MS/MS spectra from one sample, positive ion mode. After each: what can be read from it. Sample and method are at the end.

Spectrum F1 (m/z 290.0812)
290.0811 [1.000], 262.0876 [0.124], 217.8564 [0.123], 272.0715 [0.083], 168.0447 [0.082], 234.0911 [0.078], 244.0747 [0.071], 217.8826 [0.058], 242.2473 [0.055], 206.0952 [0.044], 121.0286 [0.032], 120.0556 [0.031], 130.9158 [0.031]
Likely formula C18H11NO3 ([M+H]+, ion C18H12NO3+). It comes off at 7.2 min.

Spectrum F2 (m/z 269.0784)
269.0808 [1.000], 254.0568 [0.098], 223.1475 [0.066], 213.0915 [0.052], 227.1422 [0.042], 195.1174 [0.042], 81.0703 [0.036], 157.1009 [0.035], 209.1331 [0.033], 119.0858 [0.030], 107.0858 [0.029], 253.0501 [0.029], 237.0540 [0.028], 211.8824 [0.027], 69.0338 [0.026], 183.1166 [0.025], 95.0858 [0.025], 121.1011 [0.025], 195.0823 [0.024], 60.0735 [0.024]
Fragments with one fitting formula: 157.1009 C12H13+, 119.0858 C9H11+, 107.0858 C8H11+, 95.0858 C7H11+, 81.0703 C6H9+, 69.0338 C4H5O+. Formula: undetermined. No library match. It comes off at 7.4 min.

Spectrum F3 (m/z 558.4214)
59.0498 [1.000] <C3H7O+>, 117.0914 [0.192] <C6H13O2+>, 117.0548 [0.143] <C5H9O3+>, 74.0968 [0.099], 57.0341 [0.077] <C3H5O+>, 175.1335 [0.035]
[M+NH4]+ of C27H56O10, probably PPG (9), CC(O)COC(C)COC(C)COC(C)COC(C)COC(C)COC(C)COC(C)COC(C)CO. Class: Organooxygen compounds. Confidence 0.84. It comes off at 7.5 min.
Ranked candidates for C27H56O10 [M+NH4]+: PPG (9), CC(O)COC(C)COC(C)COC(C)COC(C)COC(C)COC(C)COC(C)COC(C)CO (84%); something else (16%)

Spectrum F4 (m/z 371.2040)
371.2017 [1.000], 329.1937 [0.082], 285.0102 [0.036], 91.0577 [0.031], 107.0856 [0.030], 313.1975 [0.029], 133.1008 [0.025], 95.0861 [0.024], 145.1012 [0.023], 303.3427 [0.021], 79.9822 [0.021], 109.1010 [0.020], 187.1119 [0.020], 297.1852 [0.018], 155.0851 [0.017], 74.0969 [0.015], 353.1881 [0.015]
Neutral losses: C2H2O to 329.1937. Fragments with one fitting formula: 145.1012 C11H13+, 133.1008 C10H13+, 109.1010 C8H13+, 107.0856 C8H11+, 74.0969 C4H12N+. Formula: undetermined. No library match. It comes off at 7.5 min.

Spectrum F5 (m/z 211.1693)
95.0860 [1.000] <C7H11+>, 81.0704 [0.651] <C6H9+>, 69.0705 [0.560] <C5H9+>, 109.1015 [0.555] <C8H13+>, 123.0806 [0.482] <C8H11O+>, 67.0549 [0.466] <C5H7+>, 55.0550 [0.421] <C4H7+>, 175.1484 [0.387] <C13H19+>, 83.0862 [0.355] <C6H11+>, 133.1012 [0.352] <C10H13+>, 119.0856 [0.305], 97.0651 [0.270] <C6H9O+>, 153.0906 [0.258] <C9H13O2+>, 97.1013 [0.233] <C7H13+>, 71.0497 [0.217] <C4H7O+>, 93.0702 [0.196] <C7H9+>, 91.0545 [0.192] <C7H7+>, 105.0698 [0.174] <C8H9+>, 107.0855 [0.167] <C8H11+>, 79.0546 [0.157] <C6H7+>, 193.1591 [0.153] <C13H21O+>, 155.0850 [0.146]
Probably FA 13:1;O, C13H24O3, as [M+H-H2O]+. Confidence 0.73. It comes off at 7.5 min.

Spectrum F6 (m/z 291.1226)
103.0394 [1.000] <C4H7O3+>, 183.0809 [0.562] <C13H11O+>, 171.0803 [0.457] <C12H11O+>, 217.1005 [0.289], 155.0852 [0.267] <C12H11+>, 157.0650 [0.218] <C11H9O+>, 145.0649 [0.201] <C10H9O+>, 143.0858 [0.187] <C11H11+>, 185.0961 [0.183] <C13H13O+>, 171.1163 [0.128] <C13H15+>, 159.0804 [0.120] <C11H11O+>, 95.0859 [0.116] <C7H11+>, 157.1015 [0.092] <C12H13+>, 199.1128 [0.089] <C14H15O+>, 107.0861 [0.086] <C8H11+>, 87.0444 [0.085] <C4H7O2+>, 217.0747 [0.083], 129.0700 [0.082] <C10H9+>, 145.1012 [0.071] <C11H13+>, 131.0858 [0.071] <C10H11+>, 105.0706 [0.069] <C8H9+>, 119.0863 [0.064] <C9H11+>
Likely formula C16H18O5 ([M+H]+, ion C16H19O5+). Confidence 0.84. It comes off at 7.6 min.

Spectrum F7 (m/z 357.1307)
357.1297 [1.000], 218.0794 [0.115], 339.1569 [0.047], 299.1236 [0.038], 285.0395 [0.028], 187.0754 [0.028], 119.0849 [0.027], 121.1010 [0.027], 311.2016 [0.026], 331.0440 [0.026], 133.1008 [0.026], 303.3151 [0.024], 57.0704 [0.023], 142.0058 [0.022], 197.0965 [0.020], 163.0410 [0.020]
Fragments with one fitting formula: 133.1008 C10H13+, 121.1010 C9H13+, 57.0704 C4H9+. Formula: undetermined. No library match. It comes off at 7.7 min.

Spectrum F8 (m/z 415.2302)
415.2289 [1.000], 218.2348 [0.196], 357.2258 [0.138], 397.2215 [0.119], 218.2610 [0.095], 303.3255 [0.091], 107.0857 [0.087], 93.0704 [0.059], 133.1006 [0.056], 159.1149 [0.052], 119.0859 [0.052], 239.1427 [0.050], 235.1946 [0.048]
Tentative composition C19H36NaO8+. Another ion of the same compound would help confirm this. It comes off at 7.7 min.

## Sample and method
Source given for the study: environmental samples
Instrument: Q Exactive HF
Preparation in this study: Solid phase extraction of river water on C18, HLB or PPL cartridges; analysis by LC-MS/MS on a Q Exactive HF.
Sample: material: river water dissolved organic matter; extract: C18 solid phase extraction
Dataset: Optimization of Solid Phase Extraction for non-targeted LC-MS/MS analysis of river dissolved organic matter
